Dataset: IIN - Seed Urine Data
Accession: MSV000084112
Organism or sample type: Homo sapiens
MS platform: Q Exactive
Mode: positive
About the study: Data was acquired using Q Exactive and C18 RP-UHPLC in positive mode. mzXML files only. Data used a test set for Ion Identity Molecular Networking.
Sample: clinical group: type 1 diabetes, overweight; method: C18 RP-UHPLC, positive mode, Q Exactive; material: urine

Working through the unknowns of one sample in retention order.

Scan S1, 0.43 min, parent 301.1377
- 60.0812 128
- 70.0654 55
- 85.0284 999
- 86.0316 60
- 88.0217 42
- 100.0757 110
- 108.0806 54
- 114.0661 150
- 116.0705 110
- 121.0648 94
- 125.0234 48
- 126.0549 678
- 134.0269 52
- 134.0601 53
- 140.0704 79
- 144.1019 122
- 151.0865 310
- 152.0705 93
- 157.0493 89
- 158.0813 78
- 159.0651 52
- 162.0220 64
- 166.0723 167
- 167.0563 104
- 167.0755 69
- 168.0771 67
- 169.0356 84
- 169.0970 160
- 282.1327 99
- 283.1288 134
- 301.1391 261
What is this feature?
Formula candidates: C13H21N2O6+ (75% of fragment height). If right, neutral C13H20N2O6, [M+H]+. Under C13H21N2O6+: peaks explained: 283.1288 C13H19N2O5+, 169.0970 C8H13N2O2+, 159.0651 C7H11O4+, 158.0813 C7H12NO3+, 157.0493 C7H9O4+, 152.0705 C8H10NO2+, 151.0865 C8H11N2O+, 144.1019 C7H14NO2+, 140.0704 C7H10NO2+, 134.0601 C8H8NO+, 126.0549 C6H8NO2+, 125.0234 C6H5O3+, 121.0648 C8H9O+, 116.0705 C5H10NO2+, 108.0806 C7H10N+, 100.0757 C5H10NO+, 85.0284 C4H5O2+, 70.0654 C4H8N+, 60.0812 C3H10N+. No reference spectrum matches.

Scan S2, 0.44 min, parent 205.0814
- 60.0448 87 "C2H6NO+"
- 60.0812 151 "C3H10N+"
- 61.0400 130
- 84.0444 61 "C4H6NO+"
- 84.9597 94
- 85.0284 999 "C4H5O2+"
- 86.0317 73
- 96.0443 49 "C5H6NO+"
- 97.0283 65 "C5H5O2+"
- 98.0600 147 "C5H8NO+"
- 114.0548 50 "C5H8NO2+ loss of C2H5NO3"
- 116.0704 51 "C5H10NO2+ loss of C2H3NO3"
- 126.0549 74 "C6H8NO2+ loss of CH5NO3"
- 135.0075 44
- 140.0703 61
- 144.0654 402 "C6H10NO3+ loss of CH3NO2"
- 145.0495 200 "C6H9O4+ loss of CH4N2O"
- 145.0680 49
- 158.0807 43
- 158.1174 50
- 163.0026 139
Best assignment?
Tentative composition C7H13N2O5+. Estimated probability 0.83.
Ranked candidates: Trehalamine, N=C1NC2C(O1)C(O)C(O)C2(O)CO as [M+H]+ (0.20); NC(=O)NC1OC(CO)C(O)C(O)C1O as [M+H-H2O]+ (0.14); 2-(carbamoylamino)-2-deoxy-galactopyranose, NC(=O)NC1C(O)OC(CO)C(O)C1O as [M+H-H2O]+ (0.04); not listed (0.62)

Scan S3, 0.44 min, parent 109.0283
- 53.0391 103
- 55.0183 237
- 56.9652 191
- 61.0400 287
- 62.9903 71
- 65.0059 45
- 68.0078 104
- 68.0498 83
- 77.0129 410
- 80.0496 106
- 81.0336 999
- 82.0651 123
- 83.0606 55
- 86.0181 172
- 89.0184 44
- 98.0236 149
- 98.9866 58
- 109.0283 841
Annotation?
Ion C6H5O2+, likely [M+H]+ of C6H4O2; structure open.

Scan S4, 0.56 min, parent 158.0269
- 61.0400 6
- 68.0498 5 "C4H6N+ loss of C2H2O2S"
- 69.0702 5
- 70.0654 101 "C4H8N+ loss of C2O2S"
- 83.0491 10 "C5H7O+ loss of CHNOS"
- 97.0284 5 "C5H5O2+ loss of CH3NS"
- 98.0600 112 "C5H8NO+ loss of COS"
- 111.0555 5
- 112.0214 60 "C5H6NS+ loss of CH2O2"
- 112.0756 88
- 113.0293 71
- 114.0661 39
- 116.0705 33
- 123.0443 6
- 140.0164 13 "C6H6NOS+ loss of H2O"
- 140.0705 63
- 158.0270 999 "C6H8NO2S+ precursor"
Annotation?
Tentative composition C6H8NO2S+. Estimated probability 0.66.
Ranked candidates for C6H7NO2S [M+H]+: Cc1ncsc1CC(=O)O (0.21); not listed (0.79)

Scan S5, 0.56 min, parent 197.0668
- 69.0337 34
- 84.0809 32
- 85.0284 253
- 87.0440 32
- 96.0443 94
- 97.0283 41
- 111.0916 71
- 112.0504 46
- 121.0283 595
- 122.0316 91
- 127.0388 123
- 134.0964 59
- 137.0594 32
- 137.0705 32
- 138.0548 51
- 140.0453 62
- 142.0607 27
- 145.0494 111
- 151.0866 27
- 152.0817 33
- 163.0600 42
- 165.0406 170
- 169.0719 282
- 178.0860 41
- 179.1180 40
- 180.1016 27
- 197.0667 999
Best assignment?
Neutral losses: CO to 169.0719, CH4O to 165.0406. Formula candidates: C7H9N4O3+ (65% of fragment height). If right, neutral C7H8N4O3, [M+H]+. Under C7H9N4O3+: peaks explained: 169.0719 C6H9N4O2+, 165.0406 C6H5N4O2+, 142.0607 C5H8N3O2+, 140.0453 C5H6N3O2+, 112.0504 C4H6N3O+, 97.0283 C5H5O2+, 96.0443 C5H6NO+, 87.0440 C4H7O2+, 85.0284 C4H5O2+, 69.0337 C4H5O+. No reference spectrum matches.

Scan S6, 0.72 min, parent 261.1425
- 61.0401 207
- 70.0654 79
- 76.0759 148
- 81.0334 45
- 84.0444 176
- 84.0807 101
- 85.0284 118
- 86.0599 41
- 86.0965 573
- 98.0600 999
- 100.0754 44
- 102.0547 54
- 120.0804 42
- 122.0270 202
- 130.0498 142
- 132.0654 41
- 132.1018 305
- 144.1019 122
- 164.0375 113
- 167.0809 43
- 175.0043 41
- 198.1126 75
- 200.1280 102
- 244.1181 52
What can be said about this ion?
Small ions: 132.1018 C6H14NO2+, 130.0498 C5H8NO3+, 102.0547 C4H8NO2+, 98.0600 C5H8NO+, 86.0965 C5H12N+, 84.0807 C5H10N+, 76.0759 C3H10NO+, 70.0654 C4H8N+. No confident formula. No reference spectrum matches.

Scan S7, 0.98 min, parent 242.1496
- 61.0400 562
- 84.0444 410 "C4H6NO+"
- 84.0808 220 "C5H10N+"
- 86.0964 981 "C5H12N+"
- 114.0662 90 "C4H8N3O+"
- 129.0656 239 "C5H9N2O2+"
- 141.0657 121 "C6H9N2O2+"
- 181.0721 110
- 197.1283 999 "C10H17N2O2+ loss of CH3NO"
- 198.1318 62
- 224.1062 68
- 225.1234 851 "C11H17N2O3+ loss of NH3"
What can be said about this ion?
[M+H]+ of C11H19N3O3; a weak lead is CC(C)CC1NC(=O)C(CCC(N)=O)NC1=O or something close to it. Estimated probability 0.61.
Ranked candidates for C11H19N3O3 [M+H]+: CC(C)CC1NC(=O)C(CCC(N)=O)NC1=O (0.61); 3-(5-butan-2-yl-3,6-dioxopiperazin-2-yl)propanamide, CCC(C)C1NC(=O)C(CCC(N)=O)NC1=O (in silico) (0.03); not listed (0.36)

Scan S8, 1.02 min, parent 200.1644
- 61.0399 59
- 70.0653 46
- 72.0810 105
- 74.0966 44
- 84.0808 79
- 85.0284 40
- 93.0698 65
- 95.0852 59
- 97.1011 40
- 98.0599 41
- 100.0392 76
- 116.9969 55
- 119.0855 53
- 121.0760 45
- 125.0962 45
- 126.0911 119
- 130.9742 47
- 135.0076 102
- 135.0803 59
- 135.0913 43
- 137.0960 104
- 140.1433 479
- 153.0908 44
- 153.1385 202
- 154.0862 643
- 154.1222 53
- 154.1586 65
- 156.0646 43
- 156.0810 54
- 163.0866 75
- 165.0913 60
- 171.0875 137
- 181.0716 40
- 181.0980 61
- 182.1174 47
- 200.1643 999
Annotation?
Ion C11H22NO2+, likely [M+H]+ of C11H21NO2; structure open.
